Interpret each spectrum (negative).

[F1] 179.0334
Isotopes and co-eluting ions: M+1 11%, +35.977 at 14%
135.0434 | 100 C8H7O2- (loss of CO2) / 179.0335 | 34 precursor
Tentative composition C9H7O4-. (p = 0.52). Retention 171 s. CE 30.
Chance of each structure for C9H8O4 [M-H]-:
  Caffeic acid, O=C(O)C=Cc1ccc(O)c(O)c1: 34%
  other: 66%

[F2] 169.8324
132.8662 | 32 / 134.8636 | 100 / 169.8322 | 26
Reads as inorganic or metal-containing ion. A better scan would help confirm this. (p = 0.78). Retention 171 s. CE 30.

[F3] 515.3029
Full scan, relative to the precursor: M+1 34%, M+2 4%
96.9583 | 1 HO4S- / 128.8321 | 1 / 279.2298 | 1 C18H31O2- / 515.3026 | 100 precursor
Ion C27H47O7S-, likely [M-H]- of C27H48O7S; structure open. Class: Steroids and steroid derivatives. A better scan would help confirm this. (p = 0.91). Retention 172 s. CE 30.
Chance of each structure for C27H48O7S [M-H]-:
  CC(CO)CCCC(C)C1CCC2C3C(O)CC4C(O)C(OS(=O)(=O)O)CCC4(C)C3CCC12C: 10%
  CC(CCCC(C)C1CCC2C3C(O)CC4C(O)C(O)CCC4(C)C3CCC12C)COS(=O)(=O)O: 6%
  CC(C)C(CCC(C)C1CC(O)C2C3CC(O)C4CC(O)CCC4(C)C3CCC12C)OS(=O)(=O)O: 6%
  CC(CCCC(C)C1CCC2C1(C)CCC1C3(C)CCC(O)CC3CC(O)C12O)COS(=O)(=O)O: 4%
  other: 74%

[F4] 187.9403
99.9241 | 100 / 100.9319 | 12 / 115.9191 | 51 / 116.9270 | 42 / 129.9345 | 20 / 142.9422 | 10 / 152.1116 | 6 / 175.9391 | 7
Reads as inorganic or metal-containing ion. (p = 0.80). Retention 173 s. CE 30.

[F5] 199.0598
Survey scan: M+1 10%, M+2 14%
59.0122 | 67 / 69.0328 | 17 / 79.0171 | 3 / 85.0277 | 34 C4H5O2- (loss of C5H6O3) / 87.0435 | 3 / 95.0485 | 13 C6H7O- (loss of C3H4O4) / 99.0183 | 13 / 111.0070 | 17 C5H3O3- (loss of C4H8O2) / 111.0799 | 100 C7H11O- (loss of C2O4) / 121.1617 | 3 / 127.0750 | 5 C7H11O2- (loss of C2O3) / 131.0329 | 16 C5H7O4- (loss of C4H4O) / 137.0590 | 5 C8H9O2- (loss of CH2O3) / 139.0385 | 3 / 153.0152 | 3 / 155.0694 | 42 C8H11O3- (loss of CO2) / 155.0814 | 5 / 181.0497 | 3 / 197.0110 | 2 / 199.0586 | 41 precursor
Tentative composition C9H11O5-. (p = 0.50). Retention 174 s. CE 30.

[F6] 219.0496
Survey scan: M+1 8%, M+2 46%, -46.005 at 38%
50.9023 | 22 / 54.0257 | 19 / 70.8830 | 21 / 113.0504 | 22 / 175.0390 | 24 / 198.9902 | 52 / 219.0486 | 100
Tentative composition C8H11O7-. A better scan would help confirm this. Much of the strong signal is not assigned to this ion. Retention 174 s. CE 30.

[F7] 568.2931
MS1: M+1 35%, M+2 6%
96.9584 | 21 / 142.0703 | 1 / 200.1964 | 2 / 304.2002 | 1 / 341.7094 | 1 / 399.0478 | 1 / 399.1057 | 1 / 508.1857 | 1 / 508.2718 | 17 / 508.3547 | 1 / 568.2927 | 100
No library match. Formula candidates: C29H46NO8S- (67% of fragment height). The first would be C29H47NO8S as [M-H]-. Under C29H46NO8S-: fragment formulas: 508.2718 C27H42NO6S-, 96.9584 HO4S-. Neutral losses: C2H4O2 to 508.2718. Retention 175 s. CE 30.

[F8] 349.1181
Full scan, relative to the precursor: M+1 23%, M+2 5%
72.0072 | 3 / 100.0024 | 43 C3H2NO3- / 116.0487 | 6 C8H6N- (*c1c[nH]c2ccccc12) / 119.0485 | 100 C8H7O- (*C=Cc1ccc(O)cc1) / 130.0654 | 4 C9H8N- (*Cc1c[nH]c2ccccc12) / 142.0646 | 29 C10H8N- / 145.0278 | 84 C9H5O2- (*C(=O)C=Cc1ccc(O)cc1) / 146.0591 | 4 / 147.0437 | 5 C9H7O2- (*C(=O)C=Cc1ccc(O)cc1) / 157.0750 | 24 C10H9N2- (loss of C10H8O4) / 159.0912 | 19 C10H11N2- (loss of C10H6O4) / 162.0540 | 3 / 176.0696 | 12 C10H10NO2- (loss of C10H7NO2) / 181.0755 | 5 C12H9N2- (loss of C8H8O4) / 185.0698 | 4 / 186.0545 | 36 C11H8NO2- (*C(Cc1c[nH]c2ccccc12)C(=O)O) / 202.7744 | 4 / 203.0816 | 7 C11H11N2O2- (*NC(Cc1c[nH]c2ccccc12)C(=O)O) / 220.0602 | 3 / 229.0603 | 98 C12H9N2O3- (*C(=O)NC(Cc1c[nH]c2ccccc12)C(=O)O) / 269.0647 | 17 / 305.1281 | 19 C19H17N2O2- (loss of CO2)
[M-H]- of C20H18N2O4, probably O=C(C=Cc1ccc(O)cc1)NC(Cc1c[nH]c2ccccc12)C(=O)O. (p = 0.75). Retention 176 s. CE 30.
Chance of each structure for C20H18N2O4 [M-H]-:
  O=C(C=Cc1ccc(O)cc1)NC(Cc1c[nH]c2ccccc12)C(=O)O: 75%
  other: 25%

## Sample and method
Species: Homo sapiens
MS platform: Thermo Q Exactive Plus Orbitrap
Sample metadata: material: jejunum lumen supernatant; time: time point 10; method: HILIC, negative mode; factor: Time point 10
Study: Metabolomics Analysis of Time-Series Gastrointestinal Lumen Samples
